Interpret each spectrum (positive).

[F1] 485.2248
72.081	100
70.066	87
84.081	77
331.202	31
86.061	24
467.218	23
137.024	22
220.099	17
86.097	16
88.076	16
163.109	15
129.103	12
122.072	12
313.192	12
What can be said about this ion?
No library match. Ranked ion formulas (unconfirmed): C21H33N4O9+ (86% of fragment height); C24H34N2NaO7+ (95% of fragment height). Small ions: 129.103 C6H13N2O+, 88.076 C4H10NO+, 86.097 C5H12N+, 86.061 C4H8NO+, 84.081 C5H10N+, 72.081 C4H10N+, 70.066 C4H8N+. Retention time: 177 s.

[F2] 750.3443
286.119	100
750.341	98 <C41H45FN7O6+ precursor>
258.124	33 <C14H16N3O2+>
145.076	19 <C9H9N2+>
732.331	16 <C41H43FN7O5+ (loss of H2O)>
417.141	14 <C28H18FN2O+>
230.129	14 <C13H16N3O+>
334.209	10 <C13H28N5O5+>
213.102	9 <C13H13N2O+>
146.060	8 <C9H8NO+>
371.136	8
476.177	7 <C30H23FN3O2+>
662.243	7 <C37H33FN5O6+ (loss of C4H12N2)>
722.347	7 <C40H45FN7O5+ (loss of CO)>
Annotation?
Ion formula probably C41H45FN7O6+. Retention time: 177 s.

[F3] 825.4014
825.401	100 <C36H57N8O14+ precursor>
129.102	85 <C6H13N2O+>
300.084	78 <C12H10N7O3+>
399.154	55
310.178	54 <C16H20N7+>
318.095	47 <C12H12N7O4+>
417.165	42
231.062	32 <C9H7N6O2+>
228.172	32
516.232	21
409.248	17 <C25H33N2O3+>
203.067	12
595.347	11
115.087	11 <C5H11N2O+>
Identity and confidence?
Ion formula probably C36H57N8O14+. Another ion of the same compound would help confirm this. Retention time: 177 s.

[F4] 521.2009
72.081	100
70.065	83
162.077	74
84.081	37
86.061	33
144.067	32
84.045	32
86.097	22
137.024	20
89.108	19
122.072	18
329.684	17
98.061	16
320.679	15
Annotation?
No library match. No formula scored well. Small ions: 162.077 C7H8N5+, 98.061 C5H8NO+, 89.108 C4H13N2+, 86.097 C5H12N+, 86.061 C4H8NO+, 84.081 C5H10N+, 84.045 C4H6NO+, 72.081 C4H10N+, 70.065 C4H8N+. Retention time: 177 s.

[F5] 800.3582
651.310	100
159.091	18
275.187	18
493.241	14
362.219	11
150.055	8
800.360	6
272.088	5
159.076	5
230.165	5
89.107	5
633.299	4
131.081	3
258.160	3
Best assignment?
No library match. No formula scored well. Small ions: 159.091 C10H11N2+, 159.076 C6H11N2O3+, 89.107 C4H13N2+. Retention time: 178 s.

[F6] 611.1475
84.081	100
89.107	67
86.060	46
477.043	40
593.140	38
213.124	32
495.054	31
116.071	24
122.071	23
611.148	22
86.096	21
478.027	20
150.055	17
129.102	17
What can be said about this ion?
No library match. Ranked ion formulas (unconfirmed): C24H27N4O15+ (94% of fragment height). Small ions: 129.102 C6H13N2O+, 122.071 C6H8N3+, 116.071 C5H10NO2+, 89.107 C4H13N2+, 86.096 C5H12N+, 86.060 C4H8NO+, 84.081 C5H10N+. Retention time: 178 s.

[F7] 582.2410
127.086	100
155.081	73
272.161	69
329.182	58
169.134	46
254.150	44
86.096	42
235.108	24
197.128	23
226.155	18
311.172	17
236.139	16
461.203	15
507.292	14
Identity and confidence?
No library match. No formula scored well. Small ions: 169.134 C9H17N2O+, 155.081 C7H11N2O2+, 127.086 C6H11N2O+, 86.096 C5H12N+. Retention time: 179 s.

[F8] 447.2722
213.124	100 <C10H17N2O3+>
70.065	78 <C4H8N+>
183.150	51 <C10H19N2O+>
326.208	48 <C16H28N3O4+ (loss of C6H7N3)>
211.145	42 <C11H19N2O2+>
72.081	33 <C4H10N+>
122.071	32 <C6H8N3+>
116.071	22 <C5H10NO2+>
86.096	19 <C5H12N+>
207.161	12 <C11H19N4+>
110.071	10 <C5H8N3+>
447.272	9 <C22H35N6O4+ precursor>
86.060	8 <C4H8NO+>
84.081	8 <C5H10N+>
What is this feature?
Ion formula probably C22H35N6O4+. Another ion of the same compound would help confirm this. Retention time: 179 s.

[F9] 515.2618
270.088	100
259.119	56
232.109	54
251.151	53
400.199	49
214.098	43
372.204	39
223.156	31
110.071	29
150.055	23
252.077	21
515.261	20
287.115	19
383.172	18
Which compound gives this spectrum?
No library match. Ranked ion formulas (unconfirmed): C25H35N6O6+ (100% of fragment height). Small ions: 110.071 C5H8N3+. Retention time: 180 s.

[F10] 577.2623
84.081	100 <C5H10N+>
187.108	31 <C8H15N2O3+>
137.023	31 <C7H5O3+>
89.107	30 <C4H13N2+>
86.060	25 <C4H8NO+>
98.060	25 <C5H8NO+>
115.087	23 <C5H11N2O+>
88.076	20 <C4H10NO+>
244.130	13 <C10H18N3O4+>
213.124	13 <C10H17N2O3+>
177.102	13 <C10H13N2O+>
113.071	11 <C5H9N2O+>
120.081	10 <C8H10N+>
116.071	10 <C5H10NO2+>
Best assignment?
Ion formula probably C24H38N6NaO9+. Another ion of the same compound would help confirm this. Retention time: 181 s.

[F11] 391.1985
70.065	100 <C4H8N+>
115.086	26 <C5H11N2O+>
226.119	20 <C10H16N3O3+ (loss of C9H11NO2)>
72.081	13 <C4H10N+>
276.135	10 <C14H18N3O3+ (loss of C5H9NO2)>
198.124	9 <C9H16N3O2+ (loss of C10H11NO3)>
149.023	7 <C8H5O3+>
84.044	7 <C4H6NO+>
277.119	6 <C14H17N2O4+ (loss of C5H10N2O)>
166.086	6 <C9H12NO2+>
120.080	5 <C8H10N+>
231.113	4
84.080	4
86.060	4
What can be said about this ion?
Likely Pro-Gln-Phe, NC(=O)CCC(NC(=O)C1CCCN1)C(=O)NC(Cc1ccccc1)C(=O)O or a close isomer (C19H26N4O5, [M+H]+). Likely class: Carboxylic acids and derivatives. Retention time: 181 s.
Chance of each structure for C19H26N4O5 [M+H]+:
- Pro-Gln-Phe, NC(=O)CCC(NC(=O)C1CCCN1)C(=O)NC(Cc1ccccc1)C(=O)O 0.76
- something else 0.24

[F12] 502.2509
256.093	100 <C10H14N3O5+>
274.104	71 <C10H16N3O6+>
86.096	70 <C5H12N+>
116.071	48 <C5H10NO2+>
228.098	46 <C9H14N3O4+>
70.065	38 <C4H8N+>
238.083	35 <C10H12N3O4+>
369.177	31 <C16H25N4O6+ (loss of C5H11NO3)>
74.060	30 <C3H8NO+>
229.155	26 <C11H21N2O3+>
72.081	22 <C4H10N+>
246.109	20 <C9H16N3O5+>
341.182	19
210.087	16 <C9H12N3O3+>
What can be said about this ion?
Likely formula C21H35N5O9 ([M+H]+, ion C21H36N5O9+). Retention time: 181 s.
Chance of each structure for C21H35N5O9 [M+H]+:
- CCC(C)C(NC(=O)C(CC(=O)O)NC(=O)CNC(=O)C(N)C(C)O)C(=O)N1CCCC1C(=O)O (in silico) 0.11
- CC(C)CC(NC(=O)C(CO)NC(=O)CNC(=O)C(N)CCC(=O)O)C(=O)N1CCCC1C(=O)O 0.09
- something else 0.80

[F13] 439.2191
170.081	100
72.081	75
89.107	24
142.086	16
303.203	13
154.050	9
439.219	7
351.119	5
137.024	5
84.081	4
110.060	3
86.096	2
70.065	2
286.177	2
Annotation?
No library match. Ranked ion formulas (unconfirmed): C20H31N4O7+ (100% of fragment height). Small ions: 170.081 C8H12NO3+, 154.050 C7H8NO3+, 142.086 C7H12NO2+, 89.107 C4H13N2+, 72.081 C4H10N+. Retention time: 181 s.

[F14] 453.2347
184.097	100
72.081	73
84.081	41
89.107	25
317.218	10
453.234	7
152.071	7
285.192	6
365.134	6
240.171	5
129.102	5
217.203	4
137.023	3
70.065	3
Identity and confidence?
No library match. Ranked ion formulas (unconfirmed): C21H33N4O7+ (100% of fragment height). Small ions: 152.071 C8H10NO2+, 89.107 C4H13N2+, 84.081 C5H10N+, 72.081 C4H10N+. Retention time: 182 s.

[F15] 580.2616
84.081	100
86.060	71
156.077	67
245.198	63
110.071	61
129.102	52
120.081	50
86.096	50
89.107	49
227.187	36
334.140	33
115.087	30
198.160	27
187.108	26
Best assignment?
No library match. No formula scored well. Small ions: 156.077 C6H10N3O2+, 129.102 C6H13N2O+, 120.081 C8H10N+, 115.087 C5H11N2O+, 110.071 C5H8N3+, 89.107 C4H13N2+, 86.096 C5H12N+, 86.060 C4H8NO+, 84.081 C5H10N+. Retention time: 182 s.

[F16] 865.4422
865.442	100 <C38H61N10O13+ precursor>
553.301	76
127.087	23 <C6H11N2O+>
456.247	22
155.082	14 <C7H11N2O2+>
353.220	13
286.177	13
610.321	12
171.077	11 <C7H11N2O3+>
268.130	11
392.195	11
183.150	9 <C10H19N2O+>
238.119	9 <C11H16N3O3+>
295.143	7 <C14H15N8+>
Which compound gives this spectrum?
Ion formula probably C38H61N10O13+. Retention time: 183 s.

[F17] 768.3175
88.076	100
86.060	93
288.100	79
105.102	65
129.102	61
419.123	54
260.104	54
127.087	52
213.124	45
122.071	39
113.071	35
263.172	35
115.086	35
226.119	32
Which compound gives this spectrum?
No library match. No formula scored well. Small ions: 129.102 C6H13N2O+, 127.087 C6H11N2O+, 122.071 C6H8N3+, 115.086 C5H11N2O+, 113.071 C5H9N2O+, 105.102 C4H13N2O+, 88.076 C4H10NO+, 86.060 C4H8NO+. Retention time: 183 s.

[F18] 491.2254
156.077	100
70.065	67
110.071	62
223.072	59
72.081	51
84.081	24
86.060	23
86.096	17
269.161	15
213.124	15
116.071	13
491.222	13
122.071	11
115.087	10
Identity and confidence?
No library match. Ranked ion formulas (unconfirmed): C22H31N6O7+ (100% of fragment height). Small ions: 156.077 C6H10N3O2+, 122.071 C6H8N3+, 116.071 C5H10NO2+, 115.087 C5H11N2O+, 110.071 C5H8N3+, 86.096 C5H12N+, 86.060 C4H8NO+, 84.081 C5H10N+, 72.081 C4H10N+, 70.065 C4H8N+. Retention time: 184 s.

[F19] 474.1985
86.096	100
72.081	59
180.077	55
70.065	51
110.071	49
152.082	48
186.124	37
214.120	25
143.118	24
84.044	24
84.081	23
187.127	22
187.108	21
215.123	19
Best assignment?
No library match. No formula scored well. Small ions: 152.082 C7H10N3O+, 143.118 C7H15N2O+, 110.071 C5H8N3+, 86.096 C5H12N+, 84.081 C5H10N+, 84.044 C4H6NO+, 72.081 C4H10N+, 70.065 C4H8N+. Retention time: 184 s.

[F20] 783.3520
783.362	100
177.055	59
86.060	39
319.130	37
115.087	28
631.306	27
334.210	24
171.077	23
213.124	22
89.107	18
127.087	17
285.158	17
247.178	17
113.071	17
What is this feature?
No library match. No formula scored well. Small ions: 171.077 C7H11N2O3+, 127.087 C6H11N2O+, 115.087 C5H11N2O+, 113.071 C5H9N2O+, 89.107 C4H13N2+, 86.060 C4H8NO+. Retention time: 185 s.

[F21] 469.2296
84.080	100 <C5H10N+>
72.081	69 <C4H10N+>
129.102	57 <C6H13N2O+>
333.214	29 <C14H29N4O5+ (loss of C7H4O3)>
70.065	21 <C4H8N+>
220.097	18 <C12H14NO3+>
130.105	17
89.107	16 <C4H13N2+>
469.229	13 <C21H33N4O8+ precursor>
245.114	9 <C10H17N2O5+>
137.023	7 <C7H5O3+>
189.087	6 <C7H13N2O4+>
86.060	6 <C4H8NO+>
116.070	6 <C5H10NO2+>
What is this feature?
Ion formula probably C21H33N4O8+. Another ion of the same compound would help confirm this. Retention time: 185 s.

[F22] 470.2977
129.102	100 <C6H13N2O+>
70.065	82 <C4H8N+>
84.081	77 <C5H10N+>
86.096	75 <C5H12N+>
72.081	73 <C4H10N+>
147.113	49 <C6H15N2O2+>
130.086	34 <C6H12NO2+>
470.298	23 <C22H40N5O6+ precursor>
86.060	17 <C4H8NO+>
260.198	17 <C12H26N3O3+>
187.108	17 <C8H15N2O3+>
122.071	15 <C6H8N3+>
116.071	14 <C5H10NO2+>
183.113	13 <C9H15N2O2+>
What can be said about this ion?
Ion formula probably C22H40N5O6+. Retention time: 185 s.

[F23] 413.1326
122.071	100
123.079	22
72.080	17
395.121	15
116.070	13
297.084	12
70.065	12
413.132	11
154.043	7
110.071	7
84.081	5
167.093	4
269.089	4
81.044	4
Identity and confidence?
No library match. Ranked ion formulas (unconfirmed): C17H25N4O4S2+ (100% of fragment height). Precursor loses H2O to 395.121. Small ions: 122.071 C6H8N3+, 116.070 C5H10NO2+, 110.071 C5H8N3+, 84.081 C5H10N+, 72.080 C4H10N+, 70.065 C4H8N+. Retention time: 186 s.

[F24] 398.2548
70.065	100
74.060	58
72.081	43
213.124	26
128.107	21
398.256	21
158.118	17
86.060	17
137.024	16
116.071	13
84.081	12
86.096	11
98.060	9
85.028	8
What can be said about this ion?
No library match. Ranked ion formulas (unconfirmed): C21H36NO6+ (91% of fragment height). If C21H36NO6+: main product ions: 158.118 C8H16NO2+, 137.024 C7H5O3+, 85.028 C4H5O2+. Retention time: 187 s.

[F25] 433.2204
70.065	100 <C4H8N+>
72.081	84 <C4H10N+>
286.152	63 <C13H22N2O5+•>
86.096	37 <C5H12N+>
120.081	26 <C8H10N+>
84.081	22 <C5H10N+>
84.044	21 <C4H6NO+>
116.071	19 <C5H10NO2+>
433.223	17 <C20H29N6O5+ precursor>
86.060	16 <C4H8NO+>
122.071	14 <C6H8N3+>
209.093	13 <C10H13N2O3+>
137.023	12 <C7H5O3+>
129.102	12 <C6H13N2O+>
Best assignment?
Likely formula C20H28N6O5 ([M+H]+, ion C20H29N6O5+). Retention time: 187 s.
Chance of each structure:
- N=C(N)NCCCC(NC(=O)C1CCC(=O)N1)C(=O)NC(Cc1ccccc1)C(=O)O as [M+H]+ (in silico) 0.16
- Glu-Arg-Phe, NC(N)=NCCCC(NC(=O)C(N)CCC(=O)O)C(=O)NC(Cc1ccccc1)C(=O)O as [M+H-H2O]+ 0.05
- something else 0.79

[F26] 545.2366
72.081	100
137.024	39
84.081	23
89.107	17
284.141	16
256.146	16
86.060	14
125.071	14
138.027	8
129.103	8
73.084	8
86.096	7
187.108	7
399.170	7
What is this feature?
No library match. No formula scored well. Small ions: 129.103 C6H13N2O+, 125.071 C6H9N2O+, 89.107 C4H13N2+, 86.096 C5H12N+, 86.060 C4H8NO+, 84.081 C5H10N+, 72.081 C4H10N+. Retention time: 187 s.

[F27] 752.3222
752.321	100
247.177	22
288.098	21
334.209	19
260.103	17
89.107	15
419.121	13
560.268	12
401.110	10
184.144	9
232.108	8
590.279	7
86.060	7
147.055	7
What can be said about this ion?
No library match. No formula scored well. Small ions: 89.107 C4H13N2+, 86.060 C4H8NO+. Retention time: 187 s.

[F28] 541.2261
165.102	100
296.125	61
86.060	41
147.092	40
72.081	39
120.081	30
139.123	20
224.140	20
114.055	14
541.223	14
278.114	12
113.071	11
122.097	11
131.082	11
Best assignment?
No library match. Ranked ion formulas (unconfirmed): C22H33N6O10+ (97% of fragment height). Small ions: 165.102 C9H13N2O+, 147.092 C9H11N2+, 139.123 C8H15N2+, 131.082 C5H11N2O2+, 122.097 C8H12N+, 120.081 C8H10N+, 114.055 C5H8NO2+, 113.071 C5H9N2O+, 86.060 C4H8NO+, 72.081 C4H10N+. Retention time: 187 s.

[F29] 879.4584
454.231	100
879.456	52 <C39H63N10O13+ precursor>
511.252	42
357.177	30
187.108	24 <C8H15N2O3+>
127.087	18 <C6H11N2O+>
183.149	12 <C10H19N2O+>
721.388	12
155.082	9 <C7H11N2O2+>
268.130	8
325.151	8
244.130	6
523.288	6
505.278	5
Best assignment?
Ion formula probably C39H63N10O13+. Retention time: 187 s.

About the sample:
Organism or sample type: Burkholderia
MS platform: Orbitrap ID-X
Sample: extract: XAD resin; method: Orbitrap ID-X LC-MS/MS
Study: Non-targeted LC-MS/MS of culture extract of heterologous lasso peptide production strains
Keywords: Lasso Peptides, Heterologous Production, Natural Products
